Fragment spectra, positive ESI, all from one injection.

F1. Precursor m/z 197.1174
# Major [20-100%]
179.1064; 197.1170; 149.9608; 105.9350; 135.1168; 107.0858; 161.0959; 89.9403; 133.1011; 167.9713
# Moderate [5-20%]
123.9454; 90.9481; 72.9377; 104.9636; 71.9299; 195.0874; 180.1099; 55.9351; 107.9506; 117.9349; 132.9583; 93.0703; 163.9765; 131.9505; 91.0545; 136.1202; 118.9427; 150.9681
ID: Tentatively Loliolide, CC1(C)CC(O)CC2(C)OC(=O)C=C12 (C11H16O3, [M+H]+). Eluted at 1110 s.

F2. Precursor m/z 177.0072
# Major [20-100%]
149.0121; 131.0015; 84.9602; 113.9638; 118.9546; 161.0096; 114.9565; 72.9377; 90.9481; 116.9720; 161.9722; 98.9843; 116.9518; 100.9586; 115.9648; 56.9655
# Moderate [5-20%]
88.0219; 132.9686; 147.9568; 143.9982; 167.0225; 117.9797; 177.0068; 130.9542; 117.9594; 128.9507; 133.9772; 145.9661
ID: Likely inorganic or metal-containing ion. Estimated probability 0.65. Eluted at 1110 s.

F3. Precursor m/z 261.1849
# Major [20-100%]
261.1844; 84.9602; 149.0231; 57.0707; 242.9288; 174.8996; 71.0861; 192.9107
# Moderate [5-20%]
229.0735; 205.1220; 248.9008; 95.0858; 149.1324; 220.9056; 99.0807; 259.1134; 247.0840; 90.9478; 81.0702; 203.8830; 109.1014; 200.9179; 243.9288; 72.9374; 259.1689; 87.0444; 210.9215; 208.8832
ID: Tentative composition C17H25O2+. This spectrum alone may not be enough to confirm it. Eluted at 1111 s.

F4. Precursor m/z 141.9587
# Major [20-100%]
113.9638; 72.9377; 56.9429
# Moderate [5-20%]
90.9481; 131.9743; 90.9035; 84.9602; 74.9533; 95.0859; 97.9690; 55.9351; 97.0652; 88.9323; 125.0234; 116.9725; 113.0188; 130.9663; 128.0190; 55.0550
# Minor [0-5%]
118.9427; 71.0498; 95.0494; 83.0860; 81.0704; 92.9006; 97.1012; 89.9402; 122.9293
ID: Likely inorganic or metal-containing ion. Estimated probability 0.80. Eluted at 1111 s.

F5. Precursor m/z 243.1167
# Major [20-100%]
243.1165 [C19H15+ precursor]; 165.0696 [C13H9+ loss of C6H6]
# Moderate [5-20%]
84.9600; 228.0932 [C18H12+•]; 166.0731; 91.0547 [C7H7+]; 229.0745; 216.9130
# Minor [0-5%]
200.9177; 102.0916; 234.9231; 57.0704; 214.9336; 224.9187; 99.0807; 95.0857; 81.0702; 123.1167; 215.0857 [C17H11+ loss of C2H4]; 83.0857; 229.0972; 182.9083; 229.9274; 69.0704; 71.0860; 55.9351; 183.9112; 67.0545
ID: Tentatively Triphenylmethanol, OC(c1ccccc1)(c1ccccc1)c1ccccc1 (C19H16O, [M+H-H2O]+). Estimated probability 0.56. Eluted at 1112 s.
Structure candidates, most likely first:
  0.56 Triphenylmethanol, OC(c1ccccc1)(c1ccccc1)c1ccccc1 as [M+H-H2O]+
  0.03 9-phenyl-9H-fluorene, c1ccc(C2c3ccccc3-c3ccccc32)cc1 as [M+H]+
  0.41 none of these

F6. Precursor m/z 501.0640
# Major [20-100%]
325.0316 [C15H10NaO7+]; 199.0213 [C6H8NaO6+]; 323.0163 [C15H8NaO7+]
# Moderate [5-20%]
181.0107 [C6H6NaO5+]; 326.0339; 324.0205; 399.0285; 467.4747
ID: Likely Quercetin-3-O-glucuronide, O=C(O)C1OC(Oc2c(-c3ccc(O)c(O)c3)oc3cc(O)cc(O)c3c2=O)C(O)C(O)C1O or a close isomer (C21H18O13, [M+Na]+). Estimated probability 0.74. Eluted at 1113 s.

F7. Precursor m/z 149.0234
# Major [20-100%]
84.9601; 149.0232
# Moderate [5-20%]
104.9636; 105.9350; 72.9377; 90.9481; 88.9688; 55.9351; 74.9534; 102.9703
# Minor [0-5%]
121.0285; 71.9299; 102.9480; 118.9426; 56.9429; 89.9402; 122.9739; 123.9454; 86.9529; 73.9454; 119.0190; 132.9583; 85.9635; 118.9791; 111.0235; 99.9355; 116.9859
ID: Likely inorganic or metal-containing ion. Estimated probability 0.80. Eluted at 1113 s.

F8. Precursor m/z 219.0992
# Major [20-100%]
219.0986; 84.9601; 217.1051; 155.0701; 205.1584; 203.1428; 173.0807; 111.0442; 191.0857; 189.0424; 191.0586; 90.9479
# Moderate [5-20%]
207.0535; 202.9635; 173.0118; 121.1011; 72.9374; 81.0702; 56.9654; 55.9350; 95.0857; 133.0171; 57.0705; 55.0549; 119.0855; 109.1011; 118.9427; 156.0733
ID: C11H16NaO3+; most likely C11H16O3 as [M+Na]+. No structure assigned. Eluted at 1114 s.

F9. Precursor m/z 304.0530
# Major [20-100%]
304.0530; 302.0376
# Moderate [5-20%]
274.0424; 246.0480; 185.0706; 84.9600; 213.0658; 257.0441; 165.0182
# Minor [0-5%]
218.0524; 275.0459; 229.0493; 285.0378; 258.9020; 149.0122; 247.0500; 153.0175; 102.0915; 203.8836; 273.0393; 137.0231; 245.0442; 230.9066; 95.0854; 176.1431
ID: Mass differences fit CH2O to 274.0424, C3H2O3 to 218.0524. Fragments with one fitting formula: 137.0231 C7H5O3+, 102.0915 C5H12NO+, 95.0854 C7H11+. Eluted at 1114 s.

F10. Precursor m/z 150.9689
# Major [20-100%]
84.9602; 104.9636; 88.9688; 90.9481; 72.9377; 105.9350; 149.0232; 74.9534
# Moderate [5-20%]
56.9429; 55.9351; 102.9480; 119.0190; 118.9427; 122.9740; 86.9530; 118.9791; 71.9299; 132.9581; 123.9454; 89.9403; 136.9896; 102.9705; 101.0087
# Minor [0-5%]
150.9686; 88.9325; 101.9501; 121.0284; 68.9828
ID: Likely inorganic or metal-containing ion. Estimated probability 0.80. Eluted at 1114 s.

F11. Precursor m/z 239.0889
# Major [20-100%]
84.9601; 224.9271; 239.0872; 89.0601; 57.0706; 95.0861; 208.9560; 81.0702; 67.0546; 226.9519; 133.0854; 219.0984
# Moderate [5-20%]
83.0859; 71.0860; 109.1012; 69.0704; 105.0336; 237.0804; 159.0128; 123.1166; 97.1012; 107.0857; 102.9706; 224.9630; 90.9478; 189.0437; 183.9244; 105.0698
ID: Fragments with one fitting formula: 109.1012 C8H13+, 107.0857 C8H11+, 97.1012 C7H13+, 95.0861 C7H11+, 89.0601 C4H9O2+, 83.0859 C6H11+, 81.0702 C6H9+, 71.0860 C5H11+, 69.0704 C5H9+, 67.0546 C5H7+. Often a marker: 89.0601 (polyethylene glycol unit); isomers are possible. Eluted at 1115 s.

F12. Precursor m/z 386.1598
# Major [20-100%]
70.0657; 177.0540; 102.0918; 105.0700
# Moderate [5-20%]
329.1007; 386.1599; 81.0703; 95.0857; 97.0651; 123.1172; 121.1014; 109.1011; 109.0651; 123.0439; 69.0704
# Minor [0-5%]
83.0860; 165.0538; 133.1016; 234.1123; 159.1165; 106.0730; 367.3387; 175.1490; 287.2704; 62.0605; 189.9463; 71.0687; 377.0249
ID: Fragments with one fitting formula: 123.1172 C9H15+, 123.0439 C7H7O2+, 121.1014 C9H13+, 109.1011 C8H13+, 109.0651 C7H9O+, 105.0700 C8H9+, 102.0918 C5H12NO+, 97.0651 C6H9O+, 95.0857 C7H11+, 81.0703 C6H9+, 69.0704 C5H9+. Eluted at 1116 s.

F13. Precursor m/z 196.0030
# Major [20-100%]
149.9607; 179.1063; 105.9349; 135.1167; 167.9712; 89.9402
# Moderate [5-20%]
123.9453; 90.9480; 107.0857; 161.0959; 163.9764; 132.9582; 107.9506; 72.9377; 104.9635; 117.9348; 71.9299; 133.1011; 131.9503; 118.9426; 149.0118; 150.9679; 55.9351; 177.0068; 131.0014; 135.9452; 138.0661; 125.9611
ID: Likely inorganic or metal-containing ion. Estimated probability 0.80. Eluted at 1116 s.

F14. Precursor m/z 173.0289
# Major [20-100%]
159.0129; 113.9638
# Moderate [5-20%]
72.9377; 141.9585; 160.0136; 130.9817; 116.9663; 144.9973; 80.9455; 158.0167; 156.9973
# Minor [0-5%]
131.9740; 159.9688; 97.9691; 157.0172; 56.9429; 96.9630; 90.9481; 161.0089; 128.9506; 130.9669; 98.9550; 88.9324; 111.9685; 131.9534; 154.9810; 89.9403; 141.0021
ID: Likely inorganic or metal-containing ion. Estimated probability 0.80. Eluted at 1117 s.

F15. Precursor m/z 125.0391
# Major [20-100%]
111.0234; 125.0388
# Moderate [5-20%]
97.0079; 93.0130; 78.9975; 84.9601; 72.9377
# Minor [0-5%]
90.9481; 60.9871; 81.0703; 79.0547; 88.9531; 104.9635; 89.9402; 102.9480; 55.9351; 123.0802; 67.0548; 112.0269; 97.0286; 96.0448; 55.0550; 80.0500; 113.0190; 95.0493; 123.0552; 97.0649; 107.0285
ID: Mass differences fit C2H4 to 97.0079, CH4O to 93.0130, C2H6O to 78.9975. Eluted at 1118 s.

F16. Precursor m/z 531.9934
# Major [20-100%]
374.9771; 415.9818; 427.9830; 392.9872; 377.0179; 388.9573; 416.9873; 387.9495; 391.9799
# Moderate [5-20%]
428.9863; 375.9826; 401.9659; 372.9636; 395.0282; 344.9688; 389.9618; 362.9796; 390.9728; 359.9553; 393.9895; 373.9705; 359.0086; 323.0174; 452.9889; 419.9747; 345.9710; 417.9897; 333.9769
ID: Likely inorganic or metal-containing ion. Estimated probability 0.80. Eluted at 1118 s.

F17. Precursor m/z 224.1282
# Major [20-100%]
224.1276 [C12H18NO3+ precursor]; 130.1589; 84.9602; 165.0546 [C9H9O3+ loss of C3H9N]; 99.0442 [C5H7O2+]; 208.9546; 93.0703 [C7H9+]; 149.0230; 84.0812 [C5H10N+]; 180.9644; 121.0648 [C8H9O+]; 95.0859 [C7H11+]; 57.0704 [C4H9+]; 58.0657 [C3H8N+]
# Moderate [5-20%]
107.0856 [C8H11+]; 109.1011 [C8H13+]; 105.0336 [C7H5O+]; 69.0703 [C5H9+]; 123.1165 [C9H15+]; 81.0702 [C6H9+]; 71.0495 [C4H7O+]; 72.0448 [C3H6NO+]; 79.0546 [C6H7+]; 164.9840; 197.0953; 90.9476; 118.0410 [C8H6O+•]; 83.0858 [C6H11+]
ID: Tentative composition C12H18NO3+. Estimated probability 0.78. Eluted at 1118 s.

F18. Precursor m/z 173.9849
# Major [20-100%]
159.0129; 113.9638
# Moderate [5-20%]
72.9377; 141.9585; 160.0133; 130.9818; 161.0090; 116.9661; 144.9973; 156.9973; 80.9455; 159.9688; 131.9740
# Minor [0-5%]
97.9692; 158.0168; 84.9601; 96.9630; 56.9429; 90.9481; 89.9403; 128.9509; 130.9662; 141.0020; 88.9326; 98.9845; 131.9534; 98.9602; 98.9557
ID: Likely inorganic or metal-containing ion. Estimated probability 0.80. Eluted at 1119 s.

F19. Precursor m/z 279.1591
# Major [20-100%]
149.0232 [C8H5O3+]
# Moderate [5-20%]
57.0706 [C4H9+]; 248.9004; 150.0266; 84.9602; 226.8934
# Minor [0-5%]
237.9079; 236.8779; 208.8824; 277.1789; 235.1681; 71.0860; 266.9094; 230.8885; 254.8881; 220.9053; 232.9267; 238.9511; 81.0702; 167.0339; 95.0858; 143.8816; 252.8826; 251.8852; 192.9107; 202.8951; 264.8720; 98.9755
ID: C16H23O4+; most likely C16H22O4 as [M+H]+. No structure assigned. Class: Benzene and substituted derivatives. Estimated probability 0.85. Eluted at 1119 s.
Structure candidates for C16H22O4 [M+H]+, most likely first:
  0.11 Octyl hydrogen phthalate, CCCCCCCCOC(=O)c1ccccc1C(=O)O
  0.07 Diisobutyl phthalate, CC(C)COC(=O)c1ccccc1C(=O)OCC(C)C
  0.06 MEHP, CCCCC(CC)COC(=O)c1ccccc1C(=O)O
  0.05 Dibutyl phthalate, CCCCOC(=O)c1ccccc1C(=O)OCCCC
  0.71 none of these

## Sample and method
Organism: Nelumbo nucifera
Acquired on: Q Exactive
Study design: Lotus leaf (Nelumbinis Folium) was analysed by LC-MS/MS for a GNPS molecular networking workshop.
Material: leaf
Method: Q Exactive
Data set: Workshop molecular network
